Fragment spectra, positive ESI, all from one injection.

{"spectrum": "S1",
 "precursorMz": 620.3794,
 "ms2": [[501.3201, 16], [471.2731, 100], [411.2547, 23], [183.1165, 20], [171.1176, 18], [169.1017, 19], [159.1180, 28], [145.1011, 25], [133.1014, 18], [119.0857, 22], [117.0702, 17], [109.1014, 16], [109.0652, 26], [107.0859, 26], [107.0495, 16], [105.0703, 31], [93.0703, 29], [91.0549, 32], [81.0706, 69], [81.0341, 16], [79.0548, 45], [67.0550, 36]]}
Likely formula C34H50O9 ([M+NH4]+, ion C34H54NO9+). Confidence 0.95. CE 27.5.
Peak formulas, by exact mass: 67.0550: C5H7+ | 79.0548: C6H7+ | 81.0341: C5H5O+ | 81.0706: C6H9+ | 91.0549: C7H7+ | 93.0703: C7H9+ | 105.0703: C8H9+ | 107.0495: C7H7O+ | 107.0859: C8H11+ | 109.0652: C7H9O+ | 109.1014: C8H13+ | 117.0702: C9H9+ | 119.0857: C9H11+ | 133.1014: C10H13+ | 145.1011: C11H13+ | 159.1180: C12H15+ | 169.1017: C13H13+ | 171.1176: C13H15+ | 183.1165: C14H15+ | 411.2547: C26H35O4+

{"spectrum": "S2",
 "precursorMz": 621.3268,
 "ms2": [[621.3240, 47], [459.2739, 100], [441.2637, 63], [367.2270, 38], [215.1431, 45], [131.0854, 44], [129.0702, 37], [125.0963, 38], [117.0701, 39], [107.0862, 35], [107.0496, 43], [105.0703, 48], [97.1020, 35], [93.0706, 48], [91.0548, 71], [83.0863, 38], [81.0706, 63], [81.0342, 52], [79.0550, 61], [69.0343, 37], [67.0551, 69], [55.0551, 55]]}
Best ion formula, uncertain: C33H49O11+. Confidence 0.77. CE 27.5.
Peak formulas, by exact mass: 55.0551: C4H7+ | 67.0551: C5H7+ | 69.0343: C4H5O+ | 79.0550: C6H7+ | 81.0342: C5H5O+ | 81.0706: C6H9+ | 83.0863: C6H11+ | 91.0548: C7H7+ | 93.0706: C7H9+ | 97.1020: C7H13+ | 105.0703: C8H9+ | 107.0496: C7H7O+ | 107.0862: C8H11+ | 117.0701: C9H9+ | 125.0963: C8H13O+ | 129.0702: C10H9+ | 131.0854: C10H11+ | 215.1431: C15H19O+ | 367.2270: C24H31O3+ | 441.2637: C27H37O5+ (C6H12O6 lost) | 621.3240: precursor

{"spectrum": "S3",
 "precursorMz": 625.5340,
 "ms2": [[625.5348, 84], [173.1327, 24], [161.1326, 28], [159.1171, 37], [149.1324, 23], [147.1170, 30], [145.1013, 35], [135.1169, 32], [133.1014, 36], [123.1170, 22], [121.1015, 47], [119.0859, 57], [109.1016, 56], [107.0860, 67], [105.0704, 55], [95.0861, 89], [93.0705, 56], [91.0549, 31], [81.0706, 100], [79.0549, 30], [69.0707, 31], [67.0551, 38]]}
Best ion formula, uncertain: C45H69O+. Confidence 0.58. CE 27.5.
Peak formulas, by exact mass: 67.0551: C5H7+ | 69.0707: C5H9+ | 79.0549: C6H7+ | 81.0706: C6H9+ | 91.0549: C7H7+ | 93.0705: C7H9+ | 95.0861: C7H11+ | 105.0704: C8H9+ | 107.0860: C8H11+ | 109.1016: C8H13+ | 119.0859: C9H11+ | 121.1015: C9H13+ | 123.1170: C9H15+ | 133.1014: C10H13+ | 135.1169: C10H15+ | 145.1013: C11H13+ | 147.1170: C11H15+ | 149.1324: C11H17+ | 159.1171: C12H15+ | 161.1326: C12H17+ | 173.1327: C13H17+ | 625.5348: precursor

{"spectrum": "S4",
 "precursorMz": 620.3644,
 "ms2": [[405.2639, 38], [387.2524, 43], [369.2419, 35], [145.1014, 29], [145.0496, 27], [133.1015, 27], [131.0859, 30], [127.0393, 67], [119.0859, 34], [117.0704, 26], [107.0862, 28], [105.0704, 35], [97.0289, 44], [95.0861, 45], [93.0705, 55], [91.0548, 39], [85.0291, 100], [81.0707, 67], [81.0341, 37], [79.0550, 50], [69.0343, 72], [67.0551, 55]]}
Tentatively CCC=CCC=CCC=CCCCCCCCC(=O)OCC1OC(CO)(OC2OC(CO)C(O)C(O)C2O)C(O)C1O or a related isomer (C30H50O12, [M+NH4]+). Confidence 0.51. CE 27.5.
Possible structures for C30H50O12 [M+NH4]+ (probability): CCC=CCC=CCC=CCCCCCCCC(=O)OCC1OC(CO)(OC2OC(CO)C(O)C(O)C2O)C(O)C1O, p=0.07 | CCC=CCC=CCC=CCCCCCCCC(=O)OCC1OC(OC2(CO)OC(CO)C(O)C2O)C(O)C(O)C1O, p=0.07 | CCC=CCC=CCC=CCCCCCCCC(=O)OCC1(OC2OC(CO)C(O)C(O)C2O)OC(CO)C(O)C1O, p=0.07 | other, p=0.79
Peak formulas, by exact mass: 67.0551: C5H7+ | 69.0343: C4H5O+ | 79.0550: C6H7+ | 81.0341: C5H5O+ | 81.0707: C6H9+ | 85.0291: C4H5O2+ | 91.0548: C7H7+ | 93.0705: C7H9+ | 95.0861: C7H11+ | 97.0289: C5H5O2+ | 105.0704: C8H9+ | 107.0862: C8H11+ | 117.0704: C9H9+ | 119.0859: C9H11+ | 127.0393: C6H7O3+ | 131.0859: C10H11+ | 133.1015: C10H13+ | 145.0496: C6H9O4+ | 145.1014: C11H13+

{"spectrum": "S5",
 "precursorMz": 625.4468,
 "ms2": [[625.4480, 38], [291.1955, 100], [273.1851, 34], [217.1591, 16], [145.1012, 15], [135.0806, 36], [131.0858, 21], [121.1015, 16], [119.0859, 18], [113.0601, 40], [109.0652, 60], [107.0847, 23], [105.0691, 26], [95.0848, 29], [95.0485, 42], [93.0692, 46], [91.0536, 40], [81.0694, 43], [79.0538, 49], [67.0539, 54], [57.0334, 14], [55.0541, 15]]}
Best ion formula, uncertain: C39H61O6+. Confidence 0.56. CE 27.5.
Peak formulas, by exact mass: 55.0541: C4H7+ | 57.0334: C3H5O+ | 67.0539: C5H7+ | 79.0538: C6H7+ | 81.0694: C6H9+ | 91.0536: C7H7+ | 93.0692: C7H9+ | 95.0485: C6H7O+ | 109.0652: C7H9O+ | 113.0601: C6H9O2+ | 119.0859: C9H11+ | 121.1015: C9H13+ | 131.0858: C10H11+ | 135.0806: C9H11O+ | 145.1012: C11H13+ | 217.1591: C15H21O+ | 273.1851: C18H25O2+ | 291.1955: C18H27O3+ | 625.4480: precursor

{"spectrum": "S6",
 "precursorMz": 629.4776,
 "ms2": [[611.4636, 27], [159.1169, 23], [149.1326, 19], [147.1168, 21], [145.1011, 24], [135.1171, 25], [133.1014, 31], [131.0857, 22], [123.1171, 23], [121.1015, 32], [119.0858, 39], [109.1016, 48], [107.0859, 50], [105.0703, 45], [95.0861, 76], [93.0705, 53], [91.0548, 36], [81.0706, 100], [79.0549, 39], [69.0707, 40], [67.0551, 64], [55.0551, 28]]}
Fragments with one fitting formula: 159.1169 C12H15+, 149.1326 C11H17+, 147.1168 C11H15+, 145.1011 C11H13+, 135.1171 C10H15+, 133.1014 C10H13+, 131.0857 C10H11+, 123.1171 C9H15+, 121.1015 C9H13+, 119.0858 C9H11+, 109.1016 C8H13+, 107.0859 C8H11+, 105.0703 C8H9+, 95.0861 C7H11+, 93.0705 C7H9+, 91.0548 C7H7+, 81.0706 C6H9+, 79.0549 C6H7+. Often a marker: 91.0548 (benzyl or tropylium); isomers are possible. CE 27.5.

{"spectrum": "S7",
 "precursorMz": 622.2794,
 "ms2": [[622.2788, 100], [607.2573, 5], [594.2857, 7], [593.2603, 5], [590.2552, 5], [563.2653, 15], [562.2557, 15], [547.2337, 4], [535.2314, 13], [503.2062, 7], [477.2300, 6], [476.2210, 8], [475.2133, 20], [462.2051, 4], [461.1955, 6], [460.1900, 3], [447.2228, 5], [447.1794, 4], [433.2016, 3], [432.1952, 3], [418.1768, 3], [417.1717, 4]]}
Neutral losses: CO to 594.2857, CH4O to 590.2552. CE 27.5.

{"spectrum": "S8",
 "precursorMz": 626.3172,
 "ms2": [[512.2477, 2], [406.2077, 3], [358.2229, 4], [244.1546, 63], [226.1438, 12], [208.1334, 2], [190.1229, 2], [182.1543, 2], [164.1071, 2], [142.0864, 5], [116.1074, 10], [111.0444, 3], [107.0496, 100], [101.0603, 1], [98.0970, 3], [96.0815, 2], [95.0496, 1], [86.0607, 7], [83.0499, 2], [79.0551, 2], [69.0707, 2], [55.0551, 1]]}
Best ion formula, uncertain: C31H48NO12+. Confidence 0.82. CE 27.5.
Peak formulas, by exact mass: 107.0496: C7H7O+ | 226.1438: C12H20NO3+ | 244.1546: C12H22NO4+

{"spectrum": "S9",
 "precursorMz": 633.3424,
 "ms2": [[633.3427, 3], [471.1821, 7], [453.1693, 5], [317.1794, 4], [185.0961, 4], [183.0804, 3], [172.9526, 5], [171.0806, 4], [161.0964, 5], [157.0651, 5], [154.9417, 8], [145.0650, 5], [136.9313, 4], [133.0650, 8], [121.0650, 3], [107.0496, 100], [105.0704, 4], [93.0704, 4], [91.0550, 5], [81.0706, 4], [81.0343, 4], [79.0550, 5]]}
Best ion formula, uncertain: C38H49O8+. Confidence 0.68. CE 27.5.
Peak formulas, by exact mass: 79.0550: C6H7+ | 81.0343: C5H5O+ | 91.0550: C7H7+ | 93.0704: C7H9+ | 107.0496: C7H7O+ | 133.0650: C9H9O+ | 145.0650: C10H9O+ | 157.0651: C11H9O+ | 161.0964: C11H13O+ | 171.0806: C12H11O+ | 633.3427: precursor

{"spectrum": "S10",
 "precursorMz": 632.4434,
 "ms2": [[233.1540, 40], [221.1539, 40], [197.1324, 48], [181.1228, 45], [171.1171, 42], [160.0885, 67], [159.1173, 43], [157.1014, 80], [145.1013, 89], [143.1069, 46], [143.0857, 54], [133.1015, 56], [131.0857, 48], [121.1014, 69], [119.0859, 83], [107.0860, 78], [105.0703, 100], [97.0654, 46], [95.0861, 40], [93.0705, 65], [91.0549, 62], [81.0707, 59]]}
Fragments with one fitting formula: 171.1171 C13H15+, 159.1173 C12H15+, 157.1014 C12H13+, 145.1013 C11H13+, 143.1069 C8H15O2+, 143.0857 C11H11+, 133.1015 C10H13+, 131.0857 C10H11+, 121.1014 C9H13+, 119.0859 C9H11+, 107.0860 C8H11+, 105.0703 C8H9+, 97.0654 C6H9O+, 95.0861 C7H11+, 93.0705 C7H9+, 91.0549 C7H7+, 81.0707 C6H9+. Often a marker: 91.0549 (benzyl or tropylium); isomers are possible. CE 27.5.

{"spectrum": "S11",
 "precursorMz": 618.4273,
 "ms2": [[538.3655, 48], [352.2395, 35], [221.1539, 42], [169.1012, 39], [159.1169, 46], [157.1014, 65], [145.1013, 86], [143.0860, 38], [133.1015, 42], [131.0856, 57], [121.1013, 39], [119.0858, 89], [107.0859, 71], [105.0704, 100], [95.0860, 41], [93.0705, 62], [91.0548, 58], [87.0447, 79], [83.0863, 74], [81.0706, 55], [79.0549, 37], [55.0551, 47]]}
Fragments with one fitting formula: 169.1012 C13H13+, 159.1169 C12H15+, 157.1014 C12H13+, 145.1013 C11H13+, 143.0860 C11H11+, 133.1015 C10H13+, 131.0856 C10H11+, 121.1013 C9H13+, 119.0858 C9H11+, 107.0859 C8H11+, 105.0704 C8H9+, 95.0860 C7H11+, 93.0705 C7H9+, 91.0548 C7H7+, 87.0447 C4H7O2+, 83.0863 C6H11+, 81.0706 C6H9+, 79.0549 C6H7+. Often a marker: 91.0548 (benzyl or tropylium); isomers are possible. CE 27.5.

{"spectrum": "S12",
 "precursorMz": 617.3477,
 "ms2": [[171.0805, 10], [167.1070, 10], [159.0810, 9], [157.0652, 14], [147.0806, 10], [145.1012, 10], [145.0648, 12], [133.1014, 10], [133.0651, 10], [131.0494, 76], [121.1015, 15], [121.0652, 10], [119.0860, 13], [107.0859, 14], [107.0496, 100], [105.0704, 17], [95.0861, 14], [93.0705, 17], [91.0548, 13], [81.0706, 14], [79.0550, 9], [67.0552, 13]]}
Ranked ion formulas (unconfirmed): C38H49O7+, score 0.63. If right, neutral C38H48O7, [M+H]+. Assuming C38H49O7+: fragments: 171.0805 C12H11O+, 167.1070 C10H15O2+, 159.0810 C11H11O+, 157.0652 C11H9O+, 147.0806 C10H11O+, 145.1012 C11H13+, 145.0648 C10H9O+, 133.1014 C10H13+, 133.0651 C9H9O+, 131.0494 C9H7O+, 121.1015 C9H13+, 121.0652 C8H9O+, 119.0860 C9H11+, 107.0859 C8H11+, 107.0496 C7H7O+, 105.0704 C8H9+, 95.0861 C7H11+, 93.0705 C7H9+, 91.0548 C7H7+, 81.0706 C6H9+, 79.0550 C6H7+, 67.0552 C5H7+. CE 27.5.

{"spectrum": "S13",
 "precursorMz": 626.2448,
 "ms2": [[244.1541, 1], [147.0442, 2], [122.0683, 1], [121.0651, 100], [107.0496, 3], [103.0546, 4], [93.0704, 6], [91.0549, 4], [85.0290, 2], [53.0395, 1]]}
Best ion formula, uncertain: C29H40NO14+. Confidence 0.54. CE 27.5.
Peak formulas, by exact mass: 91.0549: C7H7+ | 93.0704: C7H9+ | 121.0651: C8H9O+

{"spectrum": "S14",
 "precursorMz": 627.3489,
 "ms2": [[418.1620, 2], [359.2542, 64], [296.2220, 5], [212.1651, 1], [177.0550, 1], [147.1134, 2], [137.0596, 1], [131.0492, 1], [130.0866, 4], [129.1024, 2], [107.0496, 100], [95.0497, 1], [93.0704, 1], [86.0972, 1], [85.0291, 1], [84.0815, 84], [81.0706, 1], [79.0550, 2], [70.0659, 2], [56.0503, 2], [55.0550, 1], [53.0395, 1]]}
Fragments with one fitting formula: 107.0496 C7H7O+, 84.0815 C5H10N+. Often a marker: 84.0815 (lysine or pipecolate immonium); isomers are possible. Ranked ion formulas (unconfirmed): C31H51N2O11+, score 0.44. CE 27.5.

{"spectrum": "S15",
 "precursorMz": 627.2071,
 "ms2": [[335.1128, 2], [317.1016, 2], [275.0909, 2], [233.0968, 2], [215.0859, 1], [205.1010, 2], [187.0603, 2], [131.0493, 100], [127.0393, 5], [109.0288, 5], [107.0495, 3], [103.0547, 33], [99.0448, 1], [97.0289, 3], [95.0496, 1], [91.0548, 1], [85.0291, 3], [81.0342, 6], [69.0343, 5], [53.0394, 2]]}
Best ion formula, uncertain: C32H35O13+. Confidence 0.67. CE 27.5.
Peak formulas, by exact mass: 69.0343: C4H5O+ | 81.0342: C5H5O+ | 103.0547: C8H7+ | 109.0288: C6H5O2+ | 127.0393: C6H7O3+ | 131.0493: C9H7O+

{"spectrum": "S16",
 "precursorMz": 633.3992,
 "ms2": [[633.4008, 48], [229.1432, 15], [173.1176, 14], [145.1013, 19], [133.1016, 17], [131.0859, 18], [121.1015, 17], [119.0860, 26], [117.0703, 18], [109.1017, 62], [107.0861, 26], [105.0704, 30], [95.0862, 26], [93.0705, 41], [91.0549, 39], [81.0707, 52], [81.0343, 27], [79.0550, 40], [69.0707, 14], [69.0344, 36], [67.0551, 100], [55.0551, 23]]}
Fragments with one fitting formula: 173.1176 C9H17O3+, 145.1013 C11H13+, 133.1016 C10H13+, 131.0859 C10H11+, 121.1015 C9H13+, 119.0860 C9H11+, 117.0703 C9H9+, 109.1017 C8H13+, 107.0861 C8H11+, 105.0704 C8H9+, 95.0862 C7H11+, 93.0705 C7H9+, 91.0549 C7H7+, 81.0707 C6H9+, 81.0343 C5H5O+, 79.0550 C6H7+. Often a marker: 91.0549 (benzyl or tropylium); isomers are possible. CE 27.5.

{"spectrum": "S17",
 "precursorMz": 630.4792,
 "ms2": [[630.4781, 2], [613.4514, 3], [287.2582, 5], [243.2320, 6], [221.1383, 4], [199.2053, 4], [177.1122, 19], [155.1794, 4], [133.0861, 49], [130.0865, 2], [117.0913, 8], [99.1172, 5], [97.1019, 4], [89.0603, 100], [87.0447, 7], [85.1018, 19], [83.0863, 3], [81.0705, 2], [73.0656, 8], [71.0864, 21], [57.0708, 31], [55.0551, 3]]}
Tentatively CCCCCCCCCCCOCCOCCOCCOCCOCCOCCOCCOCCOCCOCCO or a related isomer (C31H64O11, [M+NH4]+). Confidence 0.60. CE 27.5.
Possible structures for C31H64O11 [M+NH4]+ (probability): CCCCCCCCCCCOCCOCCOCCOCCOCCOCCOCCOCCOCCOCCO, p=0.60 | other, p=0.40
Peak formulas, by exact mass: 57.0708: C4H9+ | 71.0864: C5H11+ | 73.0656: C4H9O+ | 85.1018: C6H13+ | 87.0447: C4H7O2+ | 89.0603: C4H9O2+ | 99.1172: C7H15+ | 117.0913: C6H13O2+ | 133.0861: C6H13O3+ | 177.1122: C8H17O4+ | 199.2053: C13H27O+ | 243.2320: C15H31O2+ | 287.2582: C17H35O3+ | 630.4781: precursor

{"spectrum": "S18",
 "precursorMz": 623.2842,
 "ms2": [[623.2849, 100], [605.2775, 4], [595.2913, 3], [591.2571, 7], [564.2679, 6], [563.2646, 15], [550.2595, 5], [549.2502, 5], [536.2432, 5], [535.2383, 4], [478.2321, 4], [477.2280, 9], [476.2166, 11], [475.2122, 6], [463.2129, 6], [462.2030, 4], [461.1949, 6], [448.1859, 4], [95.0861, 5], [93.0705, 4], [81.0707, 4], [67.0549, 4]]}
Neutral losses: CO to 595.2913, C2H4O2 to 563.2646, C6H10O4 to 477.2280. Fragments with one fitting formula: 95.0861 C7H11+, 93.0705 C7H9+, 81.0707 C6H9+, 67.0549 C5H7+. CE 27.5.

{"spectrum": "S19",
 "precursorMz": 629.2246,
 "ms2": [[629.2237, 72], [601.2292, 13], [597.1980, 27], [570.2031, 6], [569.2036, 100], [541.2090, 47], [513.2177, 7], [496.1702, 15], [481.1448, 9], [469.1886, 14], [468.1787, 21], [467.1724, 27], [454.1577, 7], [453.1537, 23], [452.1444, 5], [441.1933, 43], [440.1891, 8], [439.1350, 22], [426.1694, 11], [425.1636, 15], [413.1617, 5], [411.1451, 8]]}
Best ion formula, uncertain: C33H33N4O9+. Confidence 0.59. CE 27.5.
Peak formulas, by exact mass: 411.1451: C23H23O7+ | 439.1350: C31H19O3+ (C2H14N4O6 lost) | 453.1537: C23H23N3O7+• | 467.1724: C27H23N4O4+ (C6H10O5 lost) | 468.1787: C24H26N3O7+ (C9H7NO2 lost) | 541.2090: C30H29N4O6+ (C3H4O3 lost) | 569.2036: C31H29N4O7+ (C2H4O2 lost) | 597.1980: C32H29N4O8+ (CH4O lost) | 629.2237: precursor

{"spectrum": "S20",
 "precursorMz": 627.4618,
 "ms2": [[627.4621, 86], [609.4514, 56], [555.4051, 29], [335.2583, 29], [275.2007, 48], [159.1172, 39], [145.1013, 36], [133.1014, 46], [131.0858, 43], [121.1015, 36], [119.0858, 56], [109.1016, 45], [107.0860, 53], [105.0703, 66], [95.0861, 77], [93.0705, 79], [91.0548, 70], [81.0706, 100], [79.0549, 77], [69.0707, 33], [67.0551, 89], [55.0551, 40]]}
Best ion formula, uncertain: C39H63O6+. CE 27.5.
Peak formulas, by exact mass: 55.0551: C4H7+ | 67.0551: C5H7+ | 69.0707: C5H9+ | 79.0549: C6H7+ | 81.0706: C6H9+ | 91.0548: C7H7+ | 93.0705: C7H9+ | 95.0861: C7H11+ | 105.0703: C8H9+ | 107.0860: C8H11+ | 109.1016: C8H13+ | 119.0858: C9H11+ | 121.1015: C9H13+ | 131.0858: C10H11+ | 133.1014: C10H13+ | 145.1013: C11H13+ | 159.1172: C12H15+ | 275.2007: C18H27O2+ | 335.2583: C21H35O3+ | 555.4051: C35H55O5+ (C4H8O lost) | 609.4514: C39H61O5+ (H2O lost) | 627.4621: precursor

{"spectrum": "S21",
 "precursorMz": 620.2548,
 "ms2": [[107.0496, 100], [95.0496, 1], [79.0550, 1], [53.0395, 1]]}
Best ion formula, uncertain: C27H42NO15+. Confidence 0.62. CE 27.5.
Peak formulas, by exact mass: 107.0496: C7H7O+

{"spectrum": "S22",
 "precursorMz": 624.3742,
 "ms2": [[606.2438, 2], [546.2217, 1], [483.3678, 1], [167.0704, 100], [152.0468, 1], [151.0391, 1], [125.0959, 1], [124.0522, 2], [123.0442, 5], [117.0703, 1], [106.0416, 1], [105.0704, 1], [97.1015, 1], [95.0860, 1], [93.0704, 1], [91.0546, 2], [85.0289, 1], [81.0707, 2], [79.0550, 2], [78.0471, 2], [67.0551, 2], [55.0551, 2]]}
Ranked ion formulas (unconfirmed): C33H54NO10+, score 0.66. If right, neutral C33H50O10, [M+NH4]+. Assuming C33H54NO10+: main product ions: 167.0704 C9H11O3+, 123.0442 C7H7O2+. CE 27.5.

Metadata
Source given for the study: Bletilla striata
Acquired on: Q Exactive
Data set: Reference metabolome of Bletilla striata, several tissues, redundant spectra removed
